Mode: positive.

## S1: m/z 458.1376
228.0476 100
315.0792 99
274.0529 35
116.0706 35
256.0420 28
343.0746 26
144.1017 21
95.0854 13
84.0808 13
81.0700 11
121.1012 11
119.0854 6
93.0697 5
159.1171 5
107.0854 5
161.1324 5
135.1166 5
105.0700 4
Candidate ion formulas, none certain: C22H24N3O6S+ (score 0.68, explains 100%). Top candidate: [M+H]+ of C22H23N3O6S. If C22H24N3O6S+: assigned ions: 343.0746 C17H15N2O4S+, 315.0792 C16H15N2O3S+, 274.0529 C14H12NO3S+, 256.0420 C14H10NO2S+, 228.0476 C13H10NOS+, 161.1324 C12H17+, 159.1171 C12H15+, 144.1017 C7H14NO2+, 135.1166 C10H15+, 121.1012 C9H13+, 119.0854 C9H11+, 116.0706 C5H10NO2+, 107.0854 C8H11+, 105.0700 C8H9+, 95.0854 C7H11+, 93.0697 C7H9+, 84.0808 C5H10N+, 81.0700 C6H9+. Eluted at 254 s.

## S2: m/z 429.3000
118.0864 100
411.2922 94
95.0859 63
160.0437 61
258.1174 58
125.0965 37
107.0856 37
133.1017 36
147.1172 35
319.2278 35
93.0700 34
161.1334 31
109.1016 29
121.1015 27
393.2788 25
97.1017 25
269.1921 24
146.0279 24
Losses from the precursor: 2 H2O to 393.2788. Small ions: 147.1172 C11H15+, 133.1017 C10H13+, 125.0965 C8H13O+, 121.1015 C9H13+, 118.0864 C5H12NO2+, 109.1016 C8H13+, 107.0856 C8H11+, 97.1017 C7H13+, 95.0859 C7H11+, 93.0700 C7H9+. Eluted at 254 s.

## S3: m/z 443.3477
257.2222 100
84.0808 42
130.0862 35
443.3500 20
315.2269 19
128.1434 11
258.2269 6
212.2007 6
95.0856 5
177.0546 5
Ion C24H47N2O5+, likely [M+H]+ of C24H46N2O5; structure open. This scan alone may not settle the call. (p = 0.71). Eluted at 246 s.
Peaks: m/z 84.0808 C5H10N+; m/z 95.0856 C7H11+; m/z 128.1434 C8H18N+; m/z 130.0862 C6H12NO2+; m/z 177.0546 C10H9O3+; m/z 212.2007 C13H26NO+; m/z 257.2222 C14H29N2O2+; m/z 315.2269 C16H31N2O4+; m/z 443.3500 C24H47N2O5+ (precursor)

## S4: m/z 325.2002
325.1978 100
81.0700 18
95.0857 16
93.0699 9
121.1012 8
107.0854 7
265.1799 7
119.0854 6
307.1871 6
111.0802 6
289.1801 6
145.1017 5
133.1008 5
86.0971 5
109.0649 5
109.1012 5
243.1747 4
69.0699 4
Losses from the precursor: 2 H2O to 289.1801, C2H4O2 to 265.1799. Small ions: 145.1017 C11H13+, 133.1008 C10H13+, 121.1012 C9H13+, 119.0854 C9H11+, 111.0802 C7H11O+, 109.1012 C8H13+, 109.0649 C7H9O+, 107.0854 C8H11+, 95.0857 C7H11+, 93.0699 C7H9+, 86.0971 C5H12N+, 81.0700 C6H9+, 69.0699 C5H9+. Possible markers: 86.0971 (leucine or isoleucine immonium). Eluted at 251 s.

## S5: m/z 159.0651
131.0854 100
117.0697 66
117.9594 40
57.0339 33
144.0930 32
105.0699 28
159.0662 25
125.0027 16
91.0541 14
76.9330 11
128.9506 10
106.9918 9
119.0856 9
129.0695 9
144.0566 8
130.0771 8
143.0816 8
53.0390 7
Best ion formula, uncertain: C7H11O4+. This scan alone may not settle the call. Eluted at 253 s.

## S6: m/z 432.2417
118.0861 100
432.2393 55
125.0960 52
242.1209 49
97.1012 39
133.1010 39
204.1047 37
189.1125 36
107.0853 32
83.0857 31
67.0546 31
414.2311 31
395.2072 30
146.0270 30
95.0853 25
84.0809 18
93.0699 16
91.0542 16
Best ion formula, uncertain: C21H38NO6S+. This scan alone may not settle the call. (p = 0.62). Eluted at 244 s.
Peaks: m/z 67.0546 C5H7+; m/z 83.0857 C6H11+; m/z 84.0809 C5H10N+; m/z 91.0542 C7H7+; m/z 93.0699 C7H9+; m/z 95.0853 C7H11+; m/z 97.1012 C7H13+; m/z 107.0853 C8H11+; m/z 118.0861 C5H12NO2+; m/z 125.0960 C8H13O+; m/z 133.1010 C10H13+; m/z 146.0270 C5H8NO2S+; m/z 189.1125 C9H17O4+; m/z 204.1047 C9H18NO2S+; m/z 242.1209 C12H20NO2S+; m/z 414.2311 C21H36NO5S+; m/z 432.2393 C21H38NO6S+ (precursor)

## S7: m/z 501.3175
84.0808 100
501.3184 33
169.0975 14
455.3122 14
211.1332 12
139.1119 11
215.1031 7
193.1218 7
Losses from the precursor: CH2O2 to 455.3122. Candidate ion formulas, none certain: C25H45N2O8+ (score 0.78, explains 89%). Top candidate: [M+H]+ of C25H44N2O8. If C25H45N2O8+: assigned ions: 455.3122 C24H43N2O6+, 215.1031 C9H15N2O4+, 211.1332 C12H19O3+, 193.1218 C12H17O2+, 169.0975 C8H13N2O2+, 139.1119 C9H15O+, 84.0808 C5H10N+. Eluted at 249 s.

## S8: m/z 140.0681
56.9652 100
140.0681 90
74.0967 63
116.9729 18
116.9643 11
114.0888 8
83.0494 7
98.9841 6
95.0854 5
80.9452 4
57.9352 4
Unassigned. Eluted at 246 s.

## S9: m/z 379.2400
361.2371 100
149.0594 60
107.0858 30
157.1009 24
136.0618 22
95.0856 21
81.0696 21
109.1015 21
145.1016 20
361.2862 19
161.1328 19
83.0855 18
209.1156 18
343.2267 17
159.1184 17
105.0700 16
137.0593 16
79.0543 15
Small ions: 161.1328 C12H17+, 157.1009 C12H13+, 145.1016 C11H13+, 136.0618 C5H6N5+, 109.1015 C8H13+, 107.0858 C8H11+, 105.0700 C8H9+, 95.0856 C7H11+, 83.0855 C6H11+, 81.0696 C6H9+, 79.0543 C6H7+. Possible markers: 136.0618 (protonated adenine). Eluted at 255 s.

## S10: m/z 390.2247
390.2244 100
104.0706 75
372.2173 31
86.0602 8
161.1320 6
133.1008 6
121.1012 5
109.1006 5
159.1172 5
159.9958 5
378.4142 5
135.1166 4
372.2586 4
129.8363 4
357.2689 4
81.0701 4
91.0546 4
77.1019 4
Best ion formula, uncertain: C20H33NNaO5+. (p = 0.64). Eluted at 245 s.
Peaks: m/z 81.0701 C6H9+; m/z 86.0602 C4H8NO+; m/z 91.0546 C7H7+; m/z 104.0706 C4H10NO2+; m/z 109.1006 C8H13+; m/z 121.1012 C9H13+; m/z 133.1008 C10H13+; m/z 135.1166 C10H15+; m/z 159.1172 C12H15+; m/z 161.1320 C12H17+; m/z 390.2244 C20H33NNaO5+ (precursor)

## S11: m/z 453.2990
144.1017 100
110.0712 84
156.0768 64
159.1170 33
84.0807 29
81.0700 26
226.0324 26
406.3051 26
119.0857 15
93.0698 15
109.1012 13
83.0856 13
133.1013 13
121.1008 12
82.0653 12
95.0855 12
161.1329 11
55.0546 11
Small ions: 161.1329 C12H17+, 159.1170 C12H15+, 156.0768 C6H10N3O2+, 144.1017 C7H14NO2+, 133.1013 C10H13+, 121.1008 C9H13+, 119.0857 C9H11+, 110.0712 C5H8N3+, 109.1012 C8H13+, 95.0855 C7H11+, 93.0698 C7H9+, 84.0807 C5H10N+, 83.0856 C6H11+, 82.0653 C5H8N+, 81.0700 C6H9+, 55.0546 C4H7+. Possible markers: 110.0712 (histidine immonium), 84.0807 (lysine or pipecolate immonium). Eluted at 254 s.

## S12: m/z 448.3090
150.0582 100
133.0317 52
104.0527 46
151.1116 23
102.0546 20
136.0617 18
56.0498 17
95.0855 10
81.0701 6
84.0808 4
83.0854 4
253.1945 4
Candidate ion formulas, none certain: C23H46NO5S+ (score 0.62, explains 86%). Top candidate: [M+H]+ of C23H45NO5S. If C23H46NO5S+: fragments: 151.1116 C10H15O+, 150.0582 C5H12NO2S+, 133.0317 C5H9O2S+, 104.0527 C4H10NS+, 102.0546 C4H8NO2+, 95.0855 C7H11+, 84.0808 C5H10N+, 83.0854 C6H11+, 81.0701 C6H9+, 56.0498 C3H6N+. Eluted at 252 s.

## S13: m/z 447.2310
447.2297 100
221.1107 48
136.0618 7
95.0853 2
Small ions: 136.0618 C5H6N5+. Possible markers: 136.0618 (protonated adenine). Candidate ion formulas, none certain: C24H35N2O4S+ (score 0.21, explains 80%). Eluted at 254 s.

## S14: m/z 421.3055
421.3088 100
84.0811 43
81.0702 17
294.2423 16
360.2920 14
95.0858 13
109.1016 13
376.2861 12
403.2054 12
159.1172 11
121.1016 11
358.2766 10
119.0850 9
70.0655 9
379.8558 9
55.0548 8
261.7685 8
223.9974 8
Candidate ion formulas, none certain: C24H41N2O4+ (score 0.57, explains 69%). Top candidate: [M+H]+ of C24H40N2O4. If C24H41N2O4+: peaks explained: 376.2861 C23H38NO3+, 294.2423 C18H32NO2+, 159.1172 C12H15+, 121.1016 C9H13+, 119.0850 C9H11+, 109.1016 C8H13+, 95.0858 C7H11+, 84.0811 C5H10N+, 81.0702 C6H9+, 70.0655 C4H8N+, 55.0548 C4H7+. Eluted at 251 s.

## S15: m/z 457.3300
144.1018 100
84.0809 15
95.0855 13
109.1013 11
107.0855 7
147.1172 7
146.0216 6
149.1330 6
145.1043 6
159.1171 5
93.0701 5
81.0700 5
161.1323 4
Small ions: 159.1171 C12H15+, 149.1330 C11H17+, 147.1172 C11H15+, 144.1018 C7H14NO2+, 109.1013 C8H13+, 107.0855 C8H11+, 95.0855 C7H11+, 84.0809 C5H10N+. Possible markers: 84.0809 (lysine or pipecolate immonium). Eluted at 248 s.

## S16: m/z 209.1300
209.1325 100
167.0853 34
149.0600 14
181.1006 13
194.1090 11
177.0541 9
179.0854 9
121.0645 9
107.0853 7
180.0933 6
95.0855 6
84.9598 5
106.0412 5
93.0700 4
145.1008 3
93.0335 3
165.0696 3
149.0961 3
Best ion formula, uncertain: C16H17+. (p = 0.90). Eluted at 247 s.
Peaks: m/z 93.0700 C7H9+; m/z 95.0855 C7H11+; m/z 107.0853 C8H11+; m/z 145.1008 C11H13+; m/z 165.0696 C13H9+; m/z 167.0853 C13H11+; m/z 179.0854 C14H11+; m/z 180.0933 C14H12+•; m/z 181.1006 C14H13+; m/z 194.1090 C15H14+•; m/z 209.1325 C16H17+ (precursor)

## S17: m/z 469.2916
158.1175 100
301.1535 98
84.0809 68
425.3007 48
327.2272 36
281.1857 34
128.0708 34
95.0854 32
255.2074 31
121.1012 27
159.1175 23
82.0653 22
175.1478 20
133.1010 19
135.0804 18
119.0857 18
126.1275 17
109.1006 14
Losses from the precursor: CO2 to 425.3007. Small ions: 158.1175 C8H16NO2+, 135.0804 C9H11O+, 133.1010 C10H13+, 128.0708 C6H10NO2+, 126.1275 C8H16N+, 121.1012 C9H13+, 119.0857 C9H11+, 109.1006 C8H13+, 95.0854 C7H11+, 84.0809 C5H10N+, 82.0653 C5H8N+. Possible markers: 84.0809 (lysine or pipecolate immonium). Candidate ion formulas, none certain: C24H41N2O7+ (score 0.47, explains 87%). Eluted at 256 s.

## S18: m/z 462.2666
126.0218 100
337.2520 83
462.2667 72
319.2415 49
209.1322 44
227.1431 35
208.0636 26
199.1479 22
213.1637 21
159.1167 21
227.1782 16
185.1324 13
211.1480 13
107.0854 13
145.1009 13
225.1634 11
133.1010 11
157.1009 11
Best ion formula, uncertain: C26H40NO4S+. (p = 0.64). Eluted at 249 s.
Peaks: m/z 107.0854 C8H11+; m/z 126.0218 C2H8NO3S+; m/z 133.1010 C10H13+; m/z 145.1009 C11H13+; m/z 157.1009 C12H13+; m/z 159.1167 C12H15+; m/z 185.1324 C14H17+; m/z 199.1479 C15H19+; m/z 208.0636 C7H14NO4S+; m/z 209.1322 C16H17+; m/z 211.1480 C16H19+; m/z 213.1637 C16H21+; m/z 225.1634 C17H21+; m/z 227.1431 C16H19O+; m/z 319.2415 C24H31+; m/z 337.2520 C24H33O+; m/z 462.2667 C26H40NO4S+ (precursor)

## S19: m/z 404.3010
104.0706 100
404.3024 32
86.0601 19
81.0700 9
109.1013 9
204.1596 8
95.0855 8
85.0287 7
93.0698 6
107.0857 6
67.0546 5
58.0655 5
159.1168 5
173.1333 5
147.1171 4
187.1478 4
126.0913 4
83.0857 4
A weak lead: CAR 14:0;O2, C21H41NO6, [M+H]+. This scan alone may not settle the call. (p = 0.51). Eluted at 254 s.
Peaks: m/z 58.0655 C3H8N+; m/z 67.0546 C5H7+; m/z 81.0700 C6H9+; m/z 83.0857 C6H11+; m/z 85.0287 C4H5O2+; m/z 86.0601 C4H8NO+; m/z 93.0698 C7H9+; m/z 95.0855 C7H11+; m/z 104.0706 C4H10NO2+; m/z 107.0857 C8H11+; m/z 109.1013 C8H13+; m/z 126.0913 C7H12NO+; m/z 147.1171 C11H15+; m/z 159.1168 C12H15+; m/z 173.1333 C13H17+; m/z 187.1478 C14H19+; m/z 204.1596 C10H22NO3+; m/z 404.3024 C21H42NO6+ (precursor)

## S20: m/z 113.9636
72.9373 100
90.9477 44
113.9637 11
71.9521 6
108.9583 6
Reads as iron adduct ion (FeC2H4NO+). (p = 0.97). Eluted at 250 s.

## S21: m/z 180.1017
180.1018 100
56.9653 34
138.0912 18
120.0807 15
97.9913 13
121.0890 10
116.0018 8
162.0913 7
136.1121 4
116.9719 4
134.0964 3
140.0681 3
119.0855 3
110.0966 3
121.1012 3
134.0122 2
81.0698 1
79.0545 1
Composition C10H14NO2+; not identified further. Eluted at 251 s.

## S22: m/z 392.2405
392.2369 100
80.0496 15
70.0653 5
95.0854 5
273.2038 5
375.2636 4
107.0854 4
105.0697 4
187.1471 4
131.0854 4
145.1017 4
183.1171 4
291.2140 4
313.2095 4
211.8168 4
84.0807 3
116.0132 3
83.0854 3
Small ions: 145.1017 C11H13+, 131.0854 C10H11+, 107.0854 C8H11+, 105.0697 C8H9+, 95.0854 C7H11+, 84.0807 C5H10N+, 83.0854 C6H11+, 80.0496 C5H6N+, 70.0653 C4H8N+. Possible markers: 84.0807 (lysine or pipecolate immonium), 70.0653 (proline immonium). Eluted at 253 s.

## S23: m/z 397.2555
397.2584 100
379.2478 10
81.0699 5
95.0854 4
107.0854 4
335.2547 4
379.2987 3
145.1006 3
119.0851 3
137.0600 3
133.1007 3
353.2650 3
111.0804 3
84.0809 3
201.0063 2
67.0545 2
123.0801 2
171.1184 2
Losses from the precursor: CO2 to 353.2650. Small ions: 145.1006 C11H13+, 137.0600 C8H9O2+, 133.1007 C10H13+, 119.0851 C9H11+, 111.0804 C7H11O+, 107.0854 C8H11+, 95.0854 C7H11+, 84.0809 C5H10N+, 81.0699 C6H9+, 67.0545 C5H7+. Possible markers: 84.0809 (lysine or pipecolate immonium). Eluted at 244 s.

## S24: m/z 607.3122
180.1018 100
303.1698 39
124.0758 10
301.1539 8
Best ion formula, uncertain: C33H43N4O7+. Likely class: Tetrapyrroles and derivatives. (p = 0.89). Eluted at 245 s.
Peaks: m/z 124.0758 C7H10NO+; m/z 180.1018 C10H14NO2+; m/z 301.1539 C17H21N2O3+; m/z 303.1698 C17H23N2O3+

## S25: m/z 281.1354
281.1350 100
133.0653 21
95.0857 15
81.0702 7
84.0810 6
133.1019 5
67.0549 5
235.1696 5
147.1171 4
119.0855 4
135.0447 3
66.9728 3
Small ions: 119.0855 C9H11+, 95.0857 C7H11+, 84.0810 C5H10N+, 81.0702 C6H9+, 67.0549 C5H7+. Possible markers: 84.0810 (lysine or pipecolate immonium). Eluted at 250 s.

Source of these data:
Organism or sample type: Mus musculus
Instrument: Q Exactive
Run details: treatment: BBS (control); time: surgery; extract: methanol-water (1:1); method: C18 reverse phase, positive mode, Q Exactive; material: stool; strain: C57BL/6N; sleep: sleep deprivation; latitude and longitude as deposited: 42.06 N, 87.67 W
Title: ONR Primary - Stool
Tags: sleep, GNPS, ONR, Stool, Metabolomics
